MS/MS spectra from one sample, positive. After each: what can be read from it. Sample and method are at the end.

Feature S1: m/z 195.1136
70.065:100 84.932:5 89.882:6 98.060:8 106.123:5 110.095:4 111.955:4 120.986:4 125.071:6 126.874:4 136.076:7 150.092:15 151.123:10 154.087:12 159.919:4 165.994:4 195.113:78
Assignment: Tentatively O=C1C2CCCN2C(=O)C2CCCN12 or a related isomer (C10H14N2O2, [M+H]+). A better scan would help confirm this. It comes off at 3.0 min.
Peak assignments: 70.065 = C4H8N+ | 98.060 = C5H8NO+ | 125.071 = C6H9N2O+ | 136.076 = C8H10NO+ | 150.092 = C9H12NO+ | 151.123 = C9H15N2+ | 154.087 = C8H12NO2+ | 195.113 = C10H15N2O2+ precursor
Chance of each structure for C10H14N2O2 [M+H]+: O=C1C2CCCN2C(=O)C2CCCN12, p=60% | 4-methyl-1-(4-methyl-5-oxopyrrolidin-2-yl)-2H-pyrrol-5-one, CC1=CCN(C2CC(C)C(=O)N2)C1=O, p=3% | something else, p=37%

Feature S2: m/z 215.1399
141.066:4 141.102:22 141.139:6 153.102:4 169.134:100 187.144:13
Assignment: Best ion formula, uncertain: C10H19N2O3+. It comes off at 2.9 min.
Peak assignments: 141.066 = C6H9N2O2+ | 141.102 = C7H13N2O+ | 141.139 = C8H17N2+ | 153.102 = C8H13N2O+ | 169.134 = C9H17N2O+ | 187.144 = C9H19N2O2+
Chance of each structure for C10H18N2O3 [M+H]+: Dethiobiotin, CC1NC(=O)NC1CCCCCC(=O)O, p=8% | 3-butan-2-yl-6-(1-hydroxyethyl)piperazine-2,5-dione, CCC(C)C1NC(=O)C(C(C)O)NC1=O (in silico), p=6% | CC(C)CC1NC(=O)C(C(C)O)NC1=O, p=4% | something else, p=82%

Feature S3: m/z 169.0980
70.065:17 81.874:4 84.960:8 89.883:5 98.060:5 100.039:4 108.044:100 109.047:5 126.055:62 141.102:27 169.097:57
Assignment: C8H13N2O2+; most likely C8H12N2O2 as [M+H]+. No structure assigned. It comes off at 2.6 min.
Peak assignments: 70.065 = C4H8N+ | 98.060 = C5H8NO+ | 100.039 = C4H6NO2+ | 108.044 = C6H6NO+ | 126.055 = C6H8NO2+ | 141.102 = C7H13N2O+ | 169.097 = C8H13N2O2+ precursor

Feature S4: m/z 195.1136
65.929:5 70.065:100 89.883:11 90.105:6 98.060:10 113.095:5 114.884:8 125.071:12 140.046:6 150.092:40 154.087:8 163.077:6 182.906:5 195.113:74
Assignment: Tentatively O=C1C2CCCN2C(=O)C2CCCN12 or a related isomer (C10H14N2O2, [M+H]+). Likely class: Carboxylic acids and derivatives. It comes off at 3.0 min.
Peak assignments: 70.065 = C4H8N+ | 98.060 = C5H8NO+ | 125.071 = C6H9N2O+ | 150.092 = C9H12NO+ | 154.087 = C8H12NO2+ | 195.113 = C10H15N2O2+ precursor
Chance of each structure for C10H14N2O2 [M+H]+: O=C1C2CCCN2C(=O)C2CCCN12, p=66% | 4-methyl-1-(4-methyl-5-oxopyrrolidin-2-yl)-2H-pyrrol-5-one, CC1=CCN(C2CC(C)C(=O)N2)C1=O, p=4% | something else, p=30%

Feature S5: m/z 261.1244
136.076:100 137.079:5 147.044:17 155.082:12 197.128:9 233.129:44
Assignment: C14H17N2O3+; most likely C14H16N2O3 as [M+H]+. No structure assigned. It comes off at 4.0 min.
Peak assignments: 136.076 = C8H10NO+ | 147.044 = C9H7O2+ | 155.082 = C7H11N2O2+ | 233.129 = C13H17N2O2+
Chance of each structure for C14H16N2O3 [M+H]+: cyclo(tyrosyl-prolyl), O=C1NC(Cc2ccc(O)cc2)C(=O)N2CCCC12, p=15% | something else, p=85%

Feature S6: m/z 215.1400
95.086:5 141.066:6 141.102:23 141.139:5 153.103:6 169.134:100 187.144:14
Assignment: Best ion formula, uncertain: C10H19N2O3+. It comes off at 2.9 min.
Peak assignments: 95.086 = C7H11+ | 141.066 = C6H9N2O2+ | 141.102 = C7H13N2O+ | 141.139 = C8H17N2+ | 153.103 = C8H13N2O+ | 169.134 = C9H17N2O+ | 187.144 = C9H19N2O2+
Chance of each structure for C10H18N2O3 [M+H]+: Dethiobiotin, CC1NC(=O)NC1CCCCCC(=O)O, p=8% | 3-butan-2-yl-6-(1-hydroxyethyl)piperazine-2,5-dione, CCC(C)C1NC(=O)C(C(C)O)NC1=O (in silico), p=6% | CC(C)CC1NC(=O)C(C(C)O)NC1=O, p=4% | something else, p=82%

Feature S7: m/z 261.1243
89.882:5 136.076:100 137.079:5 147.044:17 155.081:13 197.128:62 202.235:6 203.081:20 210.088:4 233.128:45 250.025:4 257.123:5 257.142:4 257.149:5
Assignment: C14H17N2O3+; most likely C14H16N2O3 as [M+H]+. No structure assigned. It comes off at 3.8 min.
Peak assignments: 136.076 = C8H10NO+ | 147.044 = C9H7O2+ | 155.081 = C7H11N2O2+ | 203.081 = C11H11N2O2+ | 233.128 = C13H17N2O2+
Chance of each structure for C14H16N2O3 [M+H]+: cyclo(tyrosyl-prolyl), O=C1NC(Cc2ccc(O)cc2)C(=O)N2CCCC12, p=15% | something else, p=85%

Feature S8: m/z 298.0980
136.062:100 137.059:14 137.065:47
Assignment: Likely 5'-methylthioadenosine, CSCC1OC(n2cnc3c(N)ncnc32)C(O)C1O (C11H15N5O3S, [M+H]+). Likely class: 5'-deoxyribonucleosides. It comes off at 3.2 min.
Peak assignments: 136.062 = C5H6N5+ protonated adenine | 137.059 = C8H9O2+
Chance of each structure for C11H15N5O3S [M+H]+: 5'-methylthioadenosine, CSCC1OC(n2cnc3c(N)ncnc32)C(O)C1O, p=90% | something else, p=10%

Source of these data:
Organism: Pseudonocardia
Sample metadata: strain: KRD181
Dataset: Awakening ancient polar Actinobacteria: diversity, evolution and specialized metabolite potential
